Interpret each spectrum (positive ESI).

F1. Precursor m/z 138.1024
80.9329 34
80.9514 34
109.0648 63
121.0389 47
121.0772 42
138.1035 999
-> Ion C7H12N3+, likely [M+H]+ of C7H11N3; structure open. Retention time: 849 s.

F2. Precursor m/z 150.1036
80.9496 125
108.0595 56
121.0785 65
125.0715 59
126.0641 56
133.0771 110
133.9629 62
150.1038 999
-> Ion formula probably C8H12N3+. This scan alone may not settle the call. Retention time: 854 s.

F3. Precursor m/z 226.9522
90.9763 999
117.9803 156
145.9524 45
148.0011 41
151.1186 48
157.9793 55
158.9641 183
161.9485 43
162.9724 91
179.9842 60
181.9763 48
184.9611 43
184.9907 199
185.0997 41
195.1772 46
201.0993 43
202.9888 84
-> Reads as inorganic or metal-containing ion. This scan alone may not settle the call. Retention time: 850 s.

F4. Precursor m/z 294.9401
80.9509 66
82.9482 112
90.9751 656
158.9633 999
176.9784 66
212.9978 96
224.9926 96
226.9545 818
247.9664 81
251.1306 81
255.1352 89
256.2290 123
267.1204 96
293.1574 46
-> Reads as salt cluster ion (C4O4F6Na3+). Retention time: 857 s.

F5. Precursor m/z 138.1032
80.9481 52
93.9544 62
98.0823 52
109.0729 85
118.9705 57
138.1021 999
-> Ion formula probably C7H12N3+. This scan alone may not settle the call. Retention time: 850 s.

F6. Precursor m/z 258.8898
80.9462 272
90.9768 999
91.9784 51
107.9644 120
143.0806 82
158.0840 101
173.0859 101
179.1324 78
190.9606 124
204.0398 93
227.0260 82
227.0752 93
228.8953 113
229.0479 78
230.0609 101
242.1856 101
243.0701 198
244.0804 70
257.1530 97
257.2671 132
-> Reads as salt cluster ion (CH5O4Cl2Na3K+). This scan alone may not settle the call. Retention time: 860 s.

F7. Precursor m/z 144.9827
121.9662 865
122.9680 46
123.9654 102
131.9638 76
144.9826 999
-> Reads as inorganic or metal-containing ion. Retention time: 862 s.

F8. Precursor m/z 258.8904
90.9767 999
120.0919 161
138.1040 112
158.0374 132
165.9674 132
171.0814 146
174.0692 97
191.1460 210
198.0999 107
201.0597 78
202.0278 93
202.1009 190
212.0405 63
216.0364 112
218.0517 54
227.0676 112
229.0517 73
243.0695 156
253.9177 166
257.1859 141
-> Reads as salt cluster ion (CH5O4Cl2Na3K+). This scan alone may not settle the call. Retention time: 863 s.

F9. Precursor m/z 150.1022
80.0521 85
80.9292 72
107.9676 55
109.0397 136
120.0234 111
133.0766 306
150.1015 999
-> Ion C8H12N3+, likely [M+H]+ of C8H11N3; structure open. Retention time: 849 s.

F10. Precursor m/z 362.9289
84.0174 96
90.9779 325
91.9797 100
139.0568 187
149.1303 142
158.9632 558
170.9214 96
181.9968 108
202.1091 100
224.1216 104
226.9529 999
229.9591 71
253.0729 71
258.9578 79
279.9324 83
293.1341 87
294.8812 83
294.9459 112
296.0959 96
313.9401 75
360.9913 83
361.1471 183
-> Reads as inorganic or metal-containing ion. This scan alone may not settle the call. Retention time: 863 s.

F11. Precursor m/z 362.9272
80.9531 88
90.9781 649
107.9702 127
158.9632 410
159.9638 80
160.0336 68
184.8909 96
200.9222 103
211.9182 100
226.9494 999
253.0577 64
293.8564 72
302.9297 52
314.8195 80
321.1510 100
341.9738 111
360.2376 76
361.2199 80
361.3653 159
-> Reads as inorganic or metal-containing ion. Retention time: 864 s.

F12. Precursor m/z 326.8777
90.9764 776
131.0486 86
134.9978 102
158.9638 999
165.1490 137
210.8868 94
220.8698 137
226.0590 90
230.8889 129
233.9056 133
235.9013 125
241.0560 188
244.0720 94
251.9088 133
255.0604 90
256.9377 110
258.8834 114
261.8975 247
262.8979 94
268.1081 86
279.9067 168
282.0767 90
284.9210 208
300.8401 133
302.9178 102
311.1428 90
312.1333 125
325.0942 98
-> Reads as inorganic or metal-containing ion. This scan alone may not settle the call. Retention time: 850 s.

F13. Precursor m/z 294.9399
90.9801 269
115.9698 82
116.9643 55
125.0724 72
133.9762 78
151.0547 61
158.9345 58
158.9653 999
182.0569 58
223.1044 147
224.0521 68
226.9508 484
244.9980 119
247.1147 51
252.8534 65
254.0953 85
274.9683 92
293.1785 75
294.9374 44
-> Reads as salt cluster ion (C4O4F6Na3+). Retention time: 856 s.

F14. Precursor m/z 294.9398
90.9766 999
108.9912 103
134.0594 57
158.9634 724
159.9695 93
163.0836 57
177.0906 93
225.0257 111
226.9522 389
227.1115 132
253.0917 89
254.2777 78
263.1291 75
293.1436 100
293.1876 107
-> Reads as salt cluster ion (C4O4F6Na3+). Retention time: 858 s.

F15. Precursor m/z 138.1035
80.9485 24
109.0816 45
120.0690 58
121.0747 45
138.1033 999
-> Ion formula probably C7H12N3+. Retention time: 851 s.
Peak formulas, by exact mass: 121.0747 C7H9N2+ (loss of NH3); 138.1033 C7H12N3+ (precursor)
Chance of each structure for C7H11N3 [M+H]+: 5-[(1R)-1-aminoprop-2-enyl]-1H-pyrrol-2-amine, C=CC(N)c1ccc(N)[nH]1: 15%; not listed: 85%

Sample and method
Organism: Citrus sinensis
Mass spectrometer: maXis 4G
Preparation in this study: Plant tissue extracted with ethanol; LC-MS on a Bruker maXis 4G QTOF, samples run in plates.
This injection: hlb disease rating: 3; strain: Hamlin; genotype: rootstock: Swingle; material: Budwood
Data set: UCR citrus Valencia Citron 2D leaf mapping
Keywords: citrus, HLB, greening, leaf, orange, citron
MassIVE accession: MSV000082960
